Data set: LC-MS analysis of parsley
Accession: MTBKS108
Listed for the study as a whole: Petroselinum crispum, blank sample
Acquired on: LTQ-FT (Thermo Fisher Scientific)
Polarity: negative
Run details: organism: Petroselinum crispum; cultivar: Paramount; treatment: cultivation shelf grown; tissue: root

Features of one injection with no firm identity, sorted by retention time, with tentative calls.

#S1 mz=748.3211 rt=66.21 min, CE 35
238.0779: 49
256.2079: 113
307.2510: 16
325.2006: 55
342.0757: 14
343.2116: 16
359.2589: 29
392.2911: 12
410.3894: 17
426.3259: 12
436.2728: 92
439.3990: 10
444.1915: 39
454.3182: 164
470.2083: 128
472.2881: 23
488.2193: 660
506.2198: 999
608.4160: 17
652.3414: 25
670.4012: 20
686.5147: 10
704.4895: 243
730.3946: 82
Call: Ranked ion formulas (unconfirmed): C34H54NO15S- (score 0.27, explains 77%).

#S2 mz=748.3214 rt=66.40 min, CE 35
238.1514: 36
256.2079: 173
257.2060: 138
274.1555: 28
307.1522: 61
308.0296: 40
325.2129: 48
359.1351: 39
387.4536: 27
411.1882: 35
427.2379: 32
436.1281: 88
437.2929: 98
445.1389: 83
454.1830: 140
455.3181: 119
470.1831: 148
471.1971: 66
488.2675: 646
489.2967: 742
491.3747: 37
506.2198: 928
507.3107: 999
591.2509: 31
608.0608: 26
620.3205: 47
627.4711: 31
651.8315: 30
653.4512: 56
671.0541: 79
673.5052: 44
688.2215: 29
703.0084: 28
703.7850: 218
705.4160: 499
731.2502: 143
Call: Ranked ion formulas (unconfirmed): C34H54NO15S- (score 0.29, explains 71%).

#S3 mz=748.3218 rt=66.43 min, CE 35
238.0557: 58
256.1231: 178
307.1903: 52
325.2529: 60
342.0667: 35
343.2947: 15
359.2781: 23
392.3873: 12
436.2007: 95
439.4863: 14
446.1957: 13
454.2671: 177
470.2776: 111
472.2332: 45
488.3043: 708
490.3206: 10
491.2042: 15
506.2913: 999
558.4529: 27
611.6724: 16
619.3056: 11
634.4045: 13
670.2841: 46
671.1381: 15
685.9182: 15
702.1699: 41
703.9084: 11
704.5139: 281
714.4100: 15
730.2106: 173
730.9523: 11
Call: Ranked ion formulas (unconfirmed): C34H54NO15S- (score 0.64, explains 70%). Top candidate: [M-H]- of C34H55NO15S. If C34H54NO15S-: main product ions: 506.2913 C31H40NO5-, 488.3043 C25H46NO6S-, 472.2332 C26H34NO7-, 454.2671 C20H40NO10-, 436.2007 C19H34NO8S-, 325.2529 C23H33O-, 307.1903 C18H27O4-, 256.1231 C9H22NO5S-.

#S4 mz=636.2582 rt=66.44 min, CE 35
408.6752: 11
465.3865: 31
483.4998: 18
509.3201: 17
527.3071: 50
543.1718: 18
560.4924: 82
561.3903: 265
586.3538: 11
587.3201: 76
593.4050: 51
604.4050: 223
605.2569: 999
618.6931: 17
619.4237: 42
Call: Ranked ion formulas (unconfirmed): C38H38NO8- (score 0.12, explains 24%).

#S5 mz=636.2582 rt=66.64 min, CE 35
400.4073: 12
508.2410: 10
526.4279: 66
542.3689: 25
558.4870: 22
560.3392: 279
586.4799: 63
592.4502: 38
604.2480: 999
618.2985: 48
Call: Ranked ion formulas (unconfirmed): C38H38NO8- (score 0.09, explains 37%).

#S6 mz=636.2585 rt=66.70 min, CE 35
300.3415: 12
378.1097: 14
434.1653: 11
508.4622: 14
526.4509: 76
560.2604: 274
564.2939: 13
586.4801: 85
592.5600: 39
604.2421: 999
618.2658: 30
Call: Ranked ion formulas (unconfirmed): C31H43NO11P- (score 0.30, explains 58%).

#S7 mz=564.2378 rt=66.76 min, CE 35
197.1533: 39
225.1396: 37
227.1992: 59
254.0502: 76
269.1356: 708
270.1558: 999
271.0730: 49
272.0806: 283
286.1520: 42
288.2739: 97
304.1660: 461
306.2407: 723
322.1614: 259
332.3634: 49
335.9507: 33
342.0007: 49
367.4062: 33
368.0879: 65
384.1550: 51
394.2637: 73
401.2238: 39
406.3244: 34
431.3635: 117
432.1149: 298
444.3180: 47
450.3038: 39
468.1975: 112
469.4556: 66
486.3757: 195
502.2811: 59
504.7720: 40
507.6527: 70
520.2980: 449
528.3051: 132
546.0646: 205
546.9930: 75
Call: Ranked ion formulas (unconfirmed): C27H38N3O8S- (score 0.23, explains 65%).

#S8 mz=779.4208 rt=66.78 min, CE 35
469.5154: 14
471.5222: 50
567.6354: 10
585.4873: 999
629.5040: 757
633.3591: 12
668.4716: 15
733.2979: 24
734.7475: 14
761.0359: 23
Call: Tentative composition C41H63O14-. Some main peaks are unassigned, so the spectrum may be mixed.

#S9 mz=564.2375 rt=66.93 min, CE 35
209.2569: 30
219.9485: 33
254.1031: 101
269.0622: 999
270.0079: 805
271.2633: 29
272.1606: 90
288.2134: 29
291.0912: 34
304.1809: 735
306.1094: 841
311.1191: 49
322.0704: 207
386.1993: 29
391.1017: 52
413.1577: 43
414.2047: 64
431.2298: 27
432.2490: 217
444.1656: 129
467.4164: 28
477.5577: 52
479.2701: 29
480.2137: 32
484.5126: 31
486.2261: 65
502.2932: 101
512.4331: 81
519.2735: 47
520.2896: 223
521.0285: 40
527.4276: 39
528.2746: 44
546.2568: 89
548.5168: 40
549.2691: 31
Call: Ranked ion formulas (unconfirmed): C27H38N3O8S- (score 0.21, explains 76%).

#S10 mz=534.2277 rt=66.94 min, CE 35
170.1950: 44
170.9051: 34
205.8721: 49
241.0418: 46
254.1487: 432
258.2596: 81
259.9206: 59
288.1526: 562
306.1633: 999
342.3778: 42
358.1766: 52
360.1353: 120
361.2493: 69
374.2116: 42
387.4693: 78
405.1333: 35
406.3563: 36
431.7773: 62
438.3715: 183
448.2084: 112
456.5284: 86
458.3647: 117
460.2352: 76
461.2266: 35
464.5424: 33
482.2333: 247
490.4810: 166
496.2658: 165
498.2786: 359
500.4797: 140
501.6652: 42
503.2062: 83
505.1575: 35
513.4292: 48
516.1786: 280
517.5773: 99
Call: Ranked ion formulas (unconfirmed): C26H36N3O7S- (score 0.18, explains 48%).

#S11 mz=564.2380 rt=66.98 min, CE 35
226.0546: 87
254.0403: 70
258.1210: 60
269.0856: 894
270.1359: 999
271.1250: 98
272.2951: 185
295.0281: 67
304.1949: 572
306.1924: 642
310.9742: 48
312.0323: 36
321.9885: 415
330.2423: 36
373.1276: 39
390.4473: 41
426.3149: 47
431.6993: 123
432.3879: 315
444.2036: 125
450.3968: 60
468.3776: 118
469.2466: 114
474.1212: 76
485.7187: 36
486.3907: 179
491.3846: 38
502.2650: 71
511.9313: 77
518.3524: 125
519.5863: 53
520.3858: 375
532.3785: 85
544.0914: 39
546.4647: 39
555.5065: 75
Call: Ranked ion formulas (unconfirmed): C28H39NO9P- (score 0.17, explains 61%); C27H38N3O8S- (score 0.12, explains 54%).

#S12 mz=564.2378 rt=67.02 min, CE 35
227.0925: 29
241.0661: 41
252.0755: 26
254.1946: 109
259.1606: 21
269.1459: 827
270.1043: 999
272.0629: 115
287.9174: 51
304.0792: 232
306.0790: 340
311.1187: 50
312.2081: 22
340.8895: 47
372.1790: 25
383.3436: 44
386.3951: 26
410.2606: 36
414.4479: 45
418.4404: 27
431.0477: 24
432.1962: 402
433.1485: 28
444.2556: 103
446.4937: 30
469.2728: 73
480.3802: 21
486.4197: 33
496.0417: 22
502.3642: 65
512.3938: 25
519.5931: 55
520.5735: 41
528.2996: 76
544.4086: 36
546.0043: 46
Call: Neutral losses: C5H8O4 to 432.1962. Ranked ion formulas (unconfirmed): C27H38N3O8S- (score 0.33, explains 72%).

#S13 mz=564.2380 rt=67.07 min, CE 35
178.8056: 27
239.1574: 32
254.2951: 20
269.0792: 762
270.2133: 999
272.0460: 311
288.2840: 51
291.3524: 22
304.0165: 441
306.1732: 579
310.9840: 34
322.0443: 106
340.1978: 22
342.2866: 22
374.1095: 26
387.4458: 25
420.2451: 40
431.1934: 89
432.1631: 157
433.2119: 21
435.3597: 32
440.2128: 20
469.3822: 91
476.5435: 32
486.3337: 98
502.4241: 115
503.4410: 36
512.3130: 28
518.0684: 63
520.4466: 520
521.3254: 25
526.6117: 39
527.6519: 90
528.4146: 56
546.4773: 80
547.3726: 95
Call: Ranked ion formulas (unconfirmed): C27H38N3O8S- (score 0.26, explains 59%).

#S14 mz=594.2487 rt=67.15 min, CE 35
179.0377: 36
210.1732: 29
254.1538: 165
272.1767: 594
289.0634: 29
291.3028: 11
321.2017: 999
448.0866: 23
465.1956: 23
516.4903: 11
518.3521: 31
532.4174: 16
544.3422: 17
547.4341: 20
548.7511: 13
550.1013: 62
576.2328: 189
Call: Ranked ion formulas (unconfirmed): C28H40N3O9S- (score 0.24, explains 62%).

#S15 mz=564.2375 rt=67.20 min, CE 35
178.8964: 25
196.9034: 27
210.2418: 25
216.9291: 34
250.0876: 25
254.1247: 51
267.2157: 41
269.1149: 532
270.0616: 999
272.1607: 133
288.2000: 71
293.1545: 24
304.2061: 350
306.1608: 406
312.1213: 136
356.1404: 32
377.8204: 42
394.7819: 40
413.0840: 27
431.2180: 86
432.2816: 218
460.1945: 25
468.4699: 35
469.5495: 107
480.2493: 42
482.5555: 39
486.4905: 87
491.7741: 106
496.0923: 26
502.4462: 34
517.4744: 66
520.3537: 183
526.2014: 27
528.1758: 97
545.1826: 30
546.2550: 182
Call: Ranked ion formulas (unconfirmed): C27H38N3O8S- (score 0.12, explains 62%).

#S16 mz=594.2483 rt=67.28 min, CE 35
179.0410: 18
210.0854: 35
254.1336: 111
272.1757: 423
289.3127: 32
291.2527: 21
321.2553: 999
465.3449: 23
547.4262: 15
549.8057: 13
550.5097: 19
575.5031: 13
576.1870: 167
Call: Ranked ion formulas (unconfirmed): C28H40N3O9S- (score 0.25, explains 67%).
